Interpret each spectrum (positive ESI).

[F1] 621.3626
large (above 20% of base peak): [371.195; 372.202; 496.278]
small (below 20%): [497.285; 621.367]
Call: Ion C35H49N4O6+, likely [M+H]+ of C35H48N4O6; structure open. Confidence 0.83. Retention time: 405 s.
Ranked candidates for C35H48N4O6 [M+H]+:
  18% CCC1=C(C)C(Cc2[nH]c(C=C3N=C(CC4NC(=O)C(C)C4CC)C(C)=C3CCC(=O)OC)c(CCC(=O)OC)c2C)NC1=O (in silico)
  82% something else
Fragment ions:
  371.195: C21H27N2O4+
  372.202: C21H28N2O4+•
  496.278: C28H38N3O5+ (C7H11NO lost)
  621.367: C35H49N4O6+ precursor

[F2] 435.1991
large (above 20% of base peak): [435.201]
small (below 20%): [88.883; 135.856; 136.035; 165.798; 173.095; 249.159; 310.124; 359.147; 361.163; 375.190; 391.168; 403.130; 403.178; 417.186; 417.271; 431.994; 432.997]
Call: Ion formula probably C23H31O8+. A better scan would help confirm this. Retention time: 409 s.

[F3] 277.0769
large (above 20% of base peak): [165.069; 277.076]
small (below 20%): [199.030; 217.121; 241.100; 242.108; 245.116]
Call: [M+H-H2O]+ of C19H15ClO; best candidate, uncertain: (2-Chlorophenyl)diphenylmethanol, OC(c1ccccc1)(c1ccccc1)c1ccccc1Cl. Confidence 0.69. Retention time: 412 s.
Ranked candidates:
  69% (2-Chlorophenyl)diphenylmethanol, OC(c1ccccc1)(c1ccccc1)c1ccccc1Cl as [M+H-H2O]+
  7% (4-chlorophenyl)-diphenylmethanol, OC(c1ccccc1)(c1ccccc1)c1ccc(Cl)cc1 as [M+H-H2O]+
  7% 9-(2-chlorophenyl)-9H-fluorene, Clc1ccccc1C1c2ccccc2-c2ccccc21 as [M+H]+
  17% something else
Fragment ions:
  165.069: C13H9+ (C6H5Cl lost)
  199.030: C13H8Cl+ (C6H6 lost)
  241.100: C19H13+ (HCl lost)
  242.108: C19H14+•
  277.076: C19H14Cl+ precursor

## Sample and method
Source given for the study: environmental samples
Acquired on: LTQ Orbitrap Elite
Material: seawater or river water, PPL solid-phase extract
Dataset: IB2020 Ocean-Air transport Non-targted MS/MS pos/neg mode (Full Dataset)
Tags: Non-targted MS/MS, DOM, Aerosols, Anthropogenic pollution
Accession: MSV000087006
